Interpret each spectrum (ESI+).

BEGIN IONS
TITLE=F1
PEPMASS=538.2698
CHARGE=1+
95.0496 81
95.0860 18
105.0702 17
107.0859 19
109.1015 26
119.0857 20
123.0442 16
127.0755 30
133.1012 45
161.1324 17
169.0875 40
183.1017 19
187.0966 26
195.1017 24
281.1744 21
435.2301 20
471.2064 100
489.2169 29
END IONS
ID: Small ions: 161.1324 C12H17+, 127.0755 C7H11O2+, 123.0442 C7H7O2+, 119.0857 C9H11+, 109.1015 C8H13+, 107.0859 C8H11+, 105.0702 C8H9+, 95.0860 C7H11+, 95.0496 C6H7O+. Ranked ion formulas (unconfirmed): C33H36N3O4+, score 0.49. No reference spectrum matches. tR 11.0 min.

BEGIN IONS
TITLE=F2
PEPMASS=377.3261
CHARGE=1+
81.0705 7 C6H9+
85.1019 10 C6H13+
89.0603 100
95.0862 10 C7H11+
107.0711 7 C4H11O3+
109.1018 11 C8H13+
119.0859 5 C9H11+
121.1021 7 C9H13+
133.0862 46
133.1017 10
145.1013 7
151.0968 10 C6H15O4+
157.1014 6
173.1321 5 C13H17+
177.1127 5
195.1230 55 C8H19O5+ (C13H26 lost)
199.1474 5
207.1167 5
END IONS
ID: [M+H]+ of C21H44O5; a weak lead is 2-[2-[2-(2-tridecoxyethoxy)ethoxy]ethoxy]ethanol, CCCCCCCCCCCCCOCCOCCOCCOCCO or something close to it. Likely class: Organooxygen compounds. tR 11.1 min.
Chance of each structure for C21H44O5 [M+H]+: 2-[2-[2-(2-tridecoxyethoxy)ethoxy]ethoxy]ethanol, CCCCCCCCCCCCCOCCOCCOCCOCCO: 58%; something else: 42%

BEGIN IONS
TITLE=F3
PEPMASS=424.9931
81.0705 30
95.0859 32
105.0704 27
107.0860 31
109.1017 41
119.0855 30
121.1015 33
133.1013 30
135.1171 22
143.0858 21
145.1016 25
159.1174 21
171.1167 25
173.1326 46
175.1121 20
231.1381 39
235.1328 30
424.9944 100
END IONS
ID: Small ions: 173.1326 C13H17+, 171.1167 C13H15+, 159.1174 C12H15+, 143.0858 C11H11+, 135.1171 C10H15+, 121.1015 C9H13+, 119.0855 C9H11+, 109.1017 C8H13+, 107.0860 C8H11+, 105.0704 C8H9+, 95.0859 C7H11+, 81.0705 C6H9+. No formula scored well. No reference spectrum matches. tR 11.1 min.

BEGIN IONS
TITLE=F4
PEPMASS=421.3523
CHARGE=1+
83.0861 2
85.1018 10 C6H13+
89.0603 54
97.1014 3
107.0859 3
109.1017 5 C8H13+
133.0861 27
151.0969 3
171.1381 100 C10H19O2+
172.1414 82
177.1128 4
195.1225 3
239.1489 5 C10H23O6+ (C13H26 lost)
END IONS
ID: Likely formula C23H48O6 ([M+H]+, ion C23H49O6+). tR 11.1 min.
Chance of each structure for C23H48O6 [M+H]+: 2-[2-[2-[2-(2-tridecoxyethoxy)ethoxy]ethoxy]ethoxy]ethanol, CCCCCCCCCCCCCOCCOCCOCCOCCOCCO: 26%; something else: 74%

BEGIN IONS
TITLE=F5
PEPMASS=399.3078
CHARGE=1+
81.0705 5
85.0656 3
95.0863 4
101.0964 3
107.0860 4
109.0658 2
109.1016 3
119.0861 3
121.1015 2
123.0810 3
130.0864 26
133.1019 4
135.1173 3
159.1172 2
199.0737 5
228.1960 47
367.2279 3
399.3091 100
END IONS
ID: Best ion formula, uncertain: C21H44NaO5+. Another ion of the same compound would help confirm this. tR 11.1 min.

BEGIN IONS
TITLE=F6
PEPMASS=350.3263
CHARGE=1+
85.1018 15 C6H13+
89.0603 100
97.1017 3
107.0708 5 C4H11O3+
133.0862 29
151.0967 78 C6H15O4+ (C13H29N lost)
163.0755 3
262.1885 7
318.2148 6
333.3001 19 C19H41O4+ (NH3 lost)
END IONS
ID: [M+NH4]+ of C19H40O4; a weak lead is 2-[2-(2-tridecoxyethoxy)ethoxy]ethanol, CCCCCCCCCCCCCOCCOCCOCCO or something close to it. Likely class: Organooxygen compounds. tR 11.1 min.
Chance of each structure for C19H40O4 [M+NH4]+: 2-[2-(2-tridecoxyethoxy)ethoxy]ethanol, CCCCCCCCCCCCCOCCOCCOCCO: 56%; something else: 44%

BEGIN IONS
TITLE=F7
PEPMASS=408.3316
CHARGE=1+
85.1019 7 C6H13+
87.0448 6 C4H7O2+
89.0603 16
103.0394 2
103.0759 2
117.0550 100 C5H9O3+
161.0810 3
163.0966 5 C7H15O4+
223.1177 14 C9H19O6+ (C12H27N lost)
257.2473 3
391.3019 3
END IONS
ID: [M+NH4]+ of C21H42O6; probably methyl 2-[2-[2-(2-dodecoxyethoxy)ethoxy]ethoxy]acetate, CCCCCCCCCCCCOCCOCCOCCOCC(=O)OC or a near isomer. Likely class: Carboxylic acids and derivatives. tR 11.1 min.
Chance of each structure for C21H42O6 [M+NH4]+: methyl 2-[2-[2-(2-dodecoxyethoxy)ethoxy]ethoxy]acetate, CCCCCCCCCCCCOCCOCCOCCOCC(=O)OC: 73%; something else: 27%

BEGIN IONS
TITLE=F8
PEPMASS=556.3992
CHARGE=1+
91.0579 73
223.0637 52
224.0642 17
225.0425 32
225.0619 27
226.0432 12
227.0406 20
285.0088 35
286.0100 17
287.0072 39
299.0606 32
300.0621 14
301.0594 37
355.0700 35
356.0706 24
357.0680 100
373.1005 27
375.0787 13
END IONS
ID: The ion is C34H54NO5+. A better scan would help confirm this. Some main peaks are unassigned, so the spectrum may be mixed. tR 11.1 min.

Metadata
Source given for the study: environmental samples
Instrument: Q Exactive
Preparation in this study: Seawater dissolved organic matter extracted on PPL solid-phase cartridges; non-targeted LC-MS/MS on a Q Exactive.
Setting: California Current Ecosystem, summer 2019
Extract: PPL solid-phase extraction
Material: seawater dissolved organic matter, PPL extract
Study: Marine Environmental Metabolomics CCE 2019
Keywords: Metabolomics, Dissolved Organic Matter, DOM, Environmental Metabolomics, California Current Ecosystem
